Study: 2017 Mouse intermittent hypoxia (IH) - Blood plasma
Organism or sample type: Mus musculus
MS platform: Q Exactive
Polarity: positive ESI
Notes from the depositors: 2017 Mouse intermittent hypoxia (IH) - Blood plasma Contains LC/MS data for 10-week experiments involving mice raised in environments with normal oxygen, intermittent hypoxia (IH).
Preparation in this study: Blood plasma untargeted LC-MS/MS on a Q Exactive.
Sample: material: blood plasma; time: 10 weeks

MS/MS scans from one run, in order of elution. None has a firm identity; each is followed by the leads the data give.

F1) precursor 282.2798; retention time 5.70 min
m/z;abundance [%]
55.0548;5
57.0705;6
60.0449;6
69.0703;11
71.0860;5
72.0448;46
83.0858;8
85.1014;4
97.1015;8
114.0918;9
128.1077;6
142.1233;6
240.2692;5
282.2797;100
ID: Tentatively the lipid FA 16:1 amide of dimethylamine (C18H35NO, [M+H]+). Confidence 0.60.
Peaks:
  55.0548 C4H7+
  57.0705 C4H9+
  60.0449 C2H6NO+
  69.0703 C5H9+
  71.0860 C5H11+
  72.0448 C3H6NO+
  83.0858 C6H11+ (C12H25NO lost)
  85.1014 C6H13+ (C12H23NO lost)
  97.1015 C7H13+ (C11H23NO lost)
  114.0918 C6H12NO+ (C12H24 lost)
  128.1077 C7H14NO+ (C11H22 lost)
  142.1233 C8H16NO+ (C10H20 lost)
  240.2692 C16H34N+ (C2H2O lost)
  282.2797 C18H36NO+ precursor

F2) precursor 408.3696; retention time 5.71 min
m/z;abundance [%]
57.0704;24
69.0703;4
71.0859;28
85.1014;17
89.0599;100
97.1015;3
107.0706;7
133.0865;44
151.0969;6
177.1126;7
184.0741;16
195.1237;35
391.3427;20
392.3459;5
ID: [M+NH4]+ of C22H46O5; a weak lead is 2-[2-[2-(2-tetradecoxyethoxy)ethoxy]ethoxy]ethanol, CCCCCCCCCCCCCCOCCOCCOCCOCCO or something close to it. Class: Organooxygen compounds. Confidence 0.69.
Possible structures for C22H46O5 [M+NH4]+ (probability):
  2-[2-[2-(2-tetradecoxyethoxy)ethoxy]ethoxy]ethanol, CCCCCCCCCCCCCCOCCOCCOCCOCCO (0.69)
  not listed (0.31)
Peaks:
  57.0704 C4H9+
  69.0703 C5H9+
  71.0859 C5H11+
  85.1014 C6H13+
  107.0706 C4H11O3+
  151.0969 C6H15O4+
  195.1237 C8H19O5+
  391.3427 C22H47O5+ (NH3 lost)

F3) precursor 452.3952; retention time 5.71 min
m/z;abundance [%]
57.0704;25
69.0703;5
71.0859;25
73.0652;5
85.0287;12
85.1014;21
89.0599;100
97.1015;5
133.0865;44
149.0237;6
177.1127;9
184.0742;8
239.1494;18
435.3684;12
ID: [M+NH4]+ of C24H50O6; a weak lead is CCCCCCCCCCCCCCOCCOCCOCCOCCOCCO or something close to it. Class: Organooxygen compounds. Confidence 0.55.
Possible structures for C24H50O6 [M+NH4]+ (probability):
  CCCCCCCCCCCCCCOCCOCCOCCOCCOCCO (0.55)
  not listed (0.45)
Peaks:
  57.0704 C4H9+
  69.0703 C5H9+
  71.0859 C5H11+
  73.0652 C4H9O+
  85.0287 C4H5O2+
  85.1014 C6H13+
  97.1015 C7H13+
  239.1494 C10H23O6+
  435.3684 C24H51O6+ (NH3 lost)

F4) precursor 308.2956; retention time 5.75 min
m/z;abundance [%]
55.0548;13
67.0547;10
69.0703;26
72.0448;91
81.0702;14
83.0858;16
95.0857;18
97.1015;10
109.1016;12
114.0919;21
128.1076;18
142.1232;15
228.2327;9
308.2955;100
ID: Tentatively the lipid FA 18:2 amide of dimethylamine (C20H37NO, [M+H]+). Confidence 0.60.
Peaks:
  55.0548 C4H7+
  67.0547 C5H7+
  69.0703 C5H9+
  72.0448 C3H6NO+
  81.0702 C6H9+
  83.0858 C6H11+
  95.0857 C7H11+
  97.1015 C7H13+
  109.1016 C8H13+ (C12H25NO lost)
  114.0919 C6H12NO+ (C14H26 lost)
  128.1076 C7H14NO+ (C13H24 lost)
  142.1232 C8H16NO+ (C12H22 lost)
  228.2327 C14H30NO+ (C6H8 lost)
  308.2955 C20H38NO+ precursor

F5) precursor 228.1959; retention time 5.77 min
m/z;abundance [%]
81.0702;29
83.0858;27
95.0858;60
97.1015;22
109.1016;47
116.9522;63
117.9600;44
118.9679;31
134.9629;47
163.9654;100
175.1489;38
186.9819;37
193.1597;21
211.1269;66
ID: Best ion formula, uncertain: C13H26NO2+. Much of the strong signal is not assigned to this ion.

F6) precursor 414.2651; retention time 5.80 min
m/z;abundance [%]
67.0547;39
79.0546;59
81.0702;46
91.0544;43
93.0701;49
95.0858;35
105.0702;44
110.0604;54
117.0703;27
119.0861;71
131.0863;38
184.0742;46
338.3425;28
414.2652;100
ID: Candidate ion formulas, none certain: C25H36NO4+ (score 0.84, explains 96%). Under C25H36NO4+: peaks explained: 131.0863 C10H11+, 119.0861 C9H11+, 117.0703 C9H9+, 110.0604 C6H8NO+, 105.0702 C8H9+, 95.0858 C7H11+, 93.0701 C7H9+, 91.0544 C7H7+, 81.0702 C6H9+, 79.0546 C6H7+, 67.0547 C5H7+. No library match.

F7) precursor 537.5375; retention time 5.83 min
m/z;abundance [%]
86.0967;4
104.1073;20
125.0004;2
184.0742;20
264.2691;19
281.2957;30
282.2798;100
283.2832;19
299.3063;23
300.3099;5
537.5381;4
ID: [M+H]+ of C34H68N2O2; a weak lead is N-[2-(hexadecanoylamino)ethyl]hexadecanamide, CCCCCCCCCCCCCCCC(=O)NCCNC(=O)CCCCCCCCCCCCCCC or something close to it. Class: Fatty Acyls. Confidence 0.65.
Possible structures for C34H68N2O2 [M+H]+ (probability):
  N-[2-(hexadecanoylamino)ethyl]hexadecanamide, CCCCCCCCCCCCCCCC(=O)NCCNC(=O)CCCCCCCCCCCCCCC (0.65)
  not listed (0.35)
Peaks:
  86.0967 C5H12N+
  104.1073 C5H14NO+
  264.2691 C18H34N+
  281.2957 C18H37N2+
  282.2798 C18H36NO+
  299.3063 C18H39N2O+
  537.5381 C34H69N2O2+ precursor

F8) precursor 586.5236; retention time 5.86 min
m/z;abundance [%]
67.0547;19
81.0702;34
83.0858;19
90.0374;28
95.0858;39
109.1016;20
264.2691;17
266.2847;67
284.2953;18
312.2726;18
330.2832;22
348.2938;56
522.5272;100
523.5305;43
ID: Candidate ion formulas, none certain: C35H72NO3S+ (score 0.64, explains 96%). Top candidate: [M+H]+ of C35H71NO3S. Under C35H72NO3S+: fragments: 522.5272 C34H68NO2+, 348.2938 C19H42NO2S+, 330.2832 C19H40NOS+, 312.2726 C19H38NS+, 284.2953 C18H38NO+, 266.2847 C18H36N+, 264.2691 C18H34N+, 109.1016 C8H13+, 95.0858 C7H11+, 90.0374 C3H8NS+, 83.0858 C6H11+, 81.0702 C6H9+, 67.0547 C5H7+. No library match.

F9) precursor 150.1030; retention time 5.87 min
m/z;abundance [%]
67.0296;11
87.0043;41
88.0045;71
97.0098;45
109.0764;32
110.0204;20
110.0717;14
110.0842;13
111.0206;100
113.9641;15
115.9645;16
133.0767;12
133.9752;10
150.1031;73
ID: Best ion formula, uncertain: C8H12N3+. The call may need more than this one scan. Much of the strong signal is not assigned to this ion.

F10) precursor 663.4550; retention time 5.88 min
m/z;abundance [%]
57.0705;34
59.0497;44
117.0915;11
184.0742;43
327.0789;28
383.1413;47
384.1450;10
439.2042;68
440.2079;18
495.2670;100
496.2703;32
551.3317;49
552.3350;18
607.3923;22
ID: Mass differences fit C4H8 to 607.3923. By mass alone: 117.0915 C6H13O2+, 59.0497 C3H7O+, 57.0705 C4H9+. Candidate ion formulas, none certain: C42H64O4P+ (score 0.43, explains 77%). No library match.

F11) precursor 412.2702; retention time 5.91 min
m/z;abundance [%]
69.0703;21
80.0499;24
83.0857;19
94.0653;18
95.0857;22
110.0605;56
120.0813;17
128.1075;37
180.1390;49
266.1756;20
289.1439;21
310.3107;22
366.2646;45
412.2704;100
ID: Best ion formula, uncertain: C22H38NO6+. Confidence 0.70.
Peaks:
  69.0703 C5H9+
  80.0499 C5H6N+
  83.0857 C6H11+
  94.0653 C6H8N+
  95.0857 C7H11+
  110.0605 C6H8NO+
  120.0813 C8H10N+
  128.1075 C7H14NO+
  180.1390 C11H18NO+
  266.1756 C15H24NO3+ (C7H14O3 lost)
  366.2646 C21H36NO4+ (CH2O2 lost)
  412.2704 C22H38NO6+ precursor

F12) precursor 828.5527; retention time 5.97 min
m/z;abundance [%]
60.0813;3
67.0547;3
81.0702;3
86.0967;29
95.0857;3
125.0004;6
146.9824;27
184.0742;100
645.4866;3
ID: Probably PC 40:9, C48H78NO8P, as [M+H]+. Confidence 0.85.
Peaks:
  86.0967 C5H12N+
  125.0004 C2H6O4P+
  184.0742 C5H15NO4P+

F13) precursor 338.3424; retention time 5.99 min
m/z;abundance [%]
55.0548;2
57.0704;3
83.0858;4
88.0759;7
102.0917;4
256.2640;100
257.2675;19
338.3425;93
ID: Likely N-cyclohexylhexadecanamide, CCCCCCCCCCCCCCCC(=O)NC1CCCCC1 or a close isomer (C22H43NO, [M+H]+). Class: Fatty Acyls. Confidence 0.75.
Possible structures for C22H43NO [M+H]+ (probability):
  N-cyclohexylhexadecanamide, CCCCCCCCCCCCCCCC(=O)NC1CCCCC1 (0.75)
  not listed (0.25)
Peaks:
  83.0858 C6H11+
  88.0759 C4H10NO+
  102.0917 C5H12NO+
  256.2640 C16H34NO+ (C6H10 lost)
  338.3425 C22H44NO+ precursor

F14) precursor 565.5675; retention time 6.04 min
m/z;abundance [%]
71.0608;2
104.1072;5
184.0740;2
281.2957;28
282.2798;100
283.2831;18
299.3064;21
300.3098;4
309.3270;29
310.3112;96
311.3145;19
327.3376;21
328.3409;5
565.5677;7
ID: Likely N-[2-(hexadecanoylamino)ethyl]octadecanamide, CCCCCCCCCCCCCCCCCC(=O)NCCNC(=O)CCCCCCCCCCCCCCC or a close isomer (C36H72N2O2, [M+H]+). Class: Fatty Acyls. Confidence 0.73.
Possible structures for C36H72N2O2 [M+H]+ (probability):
  N-[2-(hexadecanoylamino)ethyl]octadecanamide, CCCCCCCCCCCCCCCCCC(=O)NCCNC(=O)CCCCCCCCCCCCCCC (0.73)
  not listed (0.27)
Peaks:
  104.1072 C5H14NO+
  281.2957 C18H37N2+
  282.2798 C18H36NO+
  299.3064 C18H39N2O+
  309.3270 C20H41N2+
  310.3112 C20H40NO+
  327.3376 C20H43N2O+
  565.5677 C36H73N2O2+ precursor

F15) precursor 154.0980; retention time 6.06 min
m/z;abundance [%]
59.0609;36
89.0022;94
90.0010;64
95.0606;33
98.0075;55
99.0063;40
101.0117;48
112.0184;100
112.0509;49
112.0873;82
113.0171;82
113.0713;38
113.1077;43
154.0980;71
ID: Ion formula C7H12N3O+; adduct and structure open.

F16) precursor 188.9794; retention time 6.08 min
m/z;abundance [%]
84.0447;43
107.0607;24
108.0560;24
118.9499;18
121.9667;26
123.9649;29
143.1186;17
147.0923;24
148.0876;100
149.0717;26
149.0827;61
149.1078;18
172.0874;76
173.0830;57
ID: Formula: undetermined. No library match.

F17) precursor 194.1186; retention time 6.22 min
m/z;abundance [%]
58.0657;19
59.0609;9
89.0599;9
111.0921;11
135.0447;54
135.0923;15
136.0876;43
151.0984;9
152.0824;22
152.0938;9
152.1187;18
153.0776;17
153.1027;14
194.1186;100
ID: Best ion formula, uncertain: C11H16NO2+.

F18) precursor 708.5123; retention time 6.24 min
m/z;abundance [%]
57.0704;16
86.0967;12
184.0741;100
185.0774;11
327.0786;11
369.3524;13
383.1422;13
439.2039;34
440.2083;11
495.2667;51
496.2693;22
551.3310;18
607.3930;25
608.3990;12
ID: By mass alone: 86.0967 C5H12N+, 57.0704 C4H9+. Formula: undetermined. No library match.

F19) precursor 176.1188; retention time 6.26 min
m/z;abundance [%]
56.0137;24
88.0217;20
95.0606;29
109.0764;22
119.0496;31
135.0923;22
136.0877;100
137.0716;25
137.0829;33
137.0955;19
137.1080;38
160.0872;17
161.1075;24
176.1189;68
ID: C10H14N3+; most likely C10H13N3 as [M+H]+. No structure assigned. Confidence 0.80.
Peaks:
  95.0606 C5H7N2+ (C5H7N lost)
  109.0764 C6H9N2+ (C4H5N lost)
  135.0923 C8H11N2+ (C2H3N lost)
  136.0877 C7H10N3+ (C3H4 lost)
  137.0955 C7H11N3+•
  137.1080 C8H13N2+ (C2HN lost)
  160.0872 C9H10N3+ (CH4 lost)
  176.1189 C10H14N3+ precursor

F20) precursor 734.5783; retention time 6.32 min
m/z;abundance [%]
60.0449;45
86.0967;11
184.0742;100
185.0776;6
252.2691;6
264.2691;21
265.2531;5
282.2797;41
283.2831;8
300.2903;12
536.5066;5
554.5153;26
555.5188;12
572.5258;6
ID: Mass differences fit C6H12O6 to 554.5153. By mass alone: 86.0967 C5H12N+, 60.0449 C2H6NO+. Formula: undetermined. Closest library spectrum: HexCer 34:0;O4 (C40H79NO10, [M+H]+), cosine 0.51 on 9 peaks; too weak to name it. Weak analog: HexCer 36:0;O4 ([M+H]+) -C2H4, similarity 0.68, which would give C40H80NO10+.

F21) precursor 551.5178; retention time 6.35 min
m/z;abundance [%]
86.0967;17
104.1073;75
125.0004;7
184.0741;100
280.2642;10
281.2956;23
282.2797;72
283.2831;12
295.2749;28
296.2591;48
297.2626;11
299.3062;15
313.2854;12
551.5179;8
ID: By mass alone: 104.1073 C5H14NO+, 86.0967 C5H12N+. Commonly read as 104.1073 (choline), though other structures fit. Formula: undetermined. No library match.

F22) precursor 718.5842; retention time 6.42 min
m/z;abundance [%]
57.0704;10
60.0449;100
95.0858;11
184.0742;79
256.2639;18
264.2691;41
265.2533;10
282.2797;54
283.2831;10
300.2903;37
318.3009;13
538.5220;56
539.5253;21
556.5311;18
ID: Mass differences fit C6H10O5 to 556.5311, C6H12O6 to 538.5220. By mass alone: 95.0858 C7H11+, 60.0449 C2H6NO+, 57.0704 C4H9+. Formula: undetermined. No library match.

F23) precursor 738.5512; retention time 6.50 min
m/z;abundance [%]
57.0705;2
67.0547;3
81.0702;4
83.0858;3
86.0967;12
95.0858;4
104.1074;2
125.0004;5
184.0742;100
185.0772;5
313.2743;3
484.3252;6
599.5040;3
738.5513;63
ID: By mass alone: 86.0967 C5H12N+. Candidate ion formulas, none certain: C40H77NNaO9+ (score 0.14, explains 90%). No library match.

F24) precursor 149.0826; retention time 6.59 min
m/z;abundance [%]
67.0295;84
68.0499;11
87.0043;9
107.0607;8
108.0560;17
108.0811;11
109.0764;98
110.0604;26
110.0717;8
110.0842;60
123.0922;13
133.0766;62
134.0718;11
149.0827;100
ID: By mass alone: 110.0604 C6H8NO+, 108.0811 C7H10N+, 108.0560 C5H6N3+, 107.0607 C6H7N2+, 68.0499 C4H6N+, 67.0295 C3H3N2+. Formula: undetermined. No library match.

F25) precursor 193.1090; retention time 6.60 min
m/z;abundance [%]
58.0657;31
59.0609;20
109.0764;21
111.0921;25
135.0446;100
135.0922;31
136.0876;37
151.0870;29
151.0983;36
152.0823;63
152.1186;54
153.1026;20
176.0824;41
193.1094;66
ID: Mass differences fit NH3 to 176.0824, C2H2O to 151.0983. By mass alone: 152.0823 C7H10N3O+, 151.0983 C7H11N4+, 151.0870 C8H11N2O+, 135.0922 C8H11N2+, 111.0921 C6H11N2+, 109.0764 C6H9N2+, 59.0609 C2H7N2+, 58.0657 C3H8N+. Formula: undetermined. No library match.

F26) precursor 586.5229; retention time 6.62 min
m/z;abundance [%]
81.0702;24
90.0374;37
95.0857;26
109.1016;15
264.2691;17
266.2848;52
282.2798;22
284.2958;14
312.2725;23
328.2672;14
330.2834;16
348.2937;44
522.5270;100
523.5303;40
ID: Candidate ion formulas, none certain: C35H72NO3S+ (score 0.55, explains 97%). Top candidate: [M+H]+ of C35H71NO3S. Under C35H72NO3S+: fragment formulas: 522.5270 C34H68NO2+, 348.2937 C19H42NO2S+, 330.2834 C19H40NOS+, 328.2672 C19H38NOS+, 312.2725 C19H38NS+, 284.2958 C18H38NO+, 282.2798 C18H36NO+, 266.2848 C18H36N+, 264.2691 C18H34N+, 109.1016 C8H13+, 95.0857 C7H11+, 90.0374 C3H8NS+, 81.0702 C6H9+. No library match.

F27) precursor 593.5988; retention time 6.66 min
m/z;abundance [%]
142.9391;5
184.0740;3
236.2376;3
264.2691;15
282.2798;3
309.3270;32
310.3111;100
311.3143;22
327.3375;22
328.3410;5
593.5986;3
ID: Likely CCCCCCCCCCCCCCCCCC(=O)NCCNC(=O)CCCCCCCCCCCCCCCCC or a close isomer (C38H76N2O2, [M+H]+). Class: Fatty Acyls. Confidence 0.74.
Possible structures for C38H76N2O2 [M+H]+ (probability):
  CCCCCCCCCCCCCCCCCC(=O)NCCNC(=O)CCCCCCCCCCCCCCCCC (0.74)
  not listed (0.26)
Peaks:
  264.2691 C18H34N+
  309.3270 C20H41N2+
  310.3111 C20H40NO+
  327.3375 C20H43N2O+
  593.5986 C38H77N2O2+ precursor

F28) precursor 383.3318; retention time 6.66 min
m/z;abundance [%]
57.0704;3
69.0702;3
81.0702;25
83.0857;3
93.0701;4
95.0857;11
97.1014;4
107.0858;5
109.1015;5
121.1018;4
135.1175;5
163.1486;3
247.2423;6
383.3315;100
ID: [M+H]+ of C27H42O; a weak lead is 3,5-cholestadien-7-one, CC(C)CCCC(C)C1CCC2C3C(=O)C=C4C=CCCC4(C)C3CCC12C or something close to it. Class: Steroids and steroid derivatives. Confidence 0.51.
Possible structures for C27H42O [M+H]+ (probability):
  3,5-cholestadien-7-one, CC(C)CCCC(C)C1CCC2C3C(=O)C=C4C=CCCC4(C)C3CCC12C (0.41)
  CC(C)CCCC(C)C1CCC2C3=CC=C4CC(=O)CCC4(C)C3CCC21C (0.20)
  CC(C)CCCC(C)C1CCC2C3=CC(=O)C4CC=CCC4(C)C3CCC21C (0.06)
  not listed (0.33)
Peaks:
  57.0704 C4H9+
  69.0702 C5H9+
  81.0702 C6H9+
  83.0857 C6H11+
  93.0701 C7H9+
  95.0857 C7H11+
  97.1014 C7H13+
  107.0858 C8H11+
  109.1015 C8H13+
  121.1018 C9H13+
  135.1175 C10H15+
  163.1486 C12H19+
  247.2423 C18H31+ (C9H12O lost)
  383.3315 C27H43O+ precursor

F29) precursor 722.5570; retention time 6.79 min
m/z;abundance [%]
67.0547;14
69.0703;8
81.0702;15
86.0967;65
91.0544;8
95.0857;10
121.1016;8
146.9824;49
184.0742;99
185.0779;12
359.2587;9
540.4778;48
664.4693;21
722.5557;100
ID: By mass alone: 121.1016 C9H13+, 95.0857 C7H11+, 91.0544 C7H7+, 86.0967 C5H12N+, 81.0702 C6H9+, 69.0703 C5H9+, 67.0547 C5H7+. Formula: undetermined. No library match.
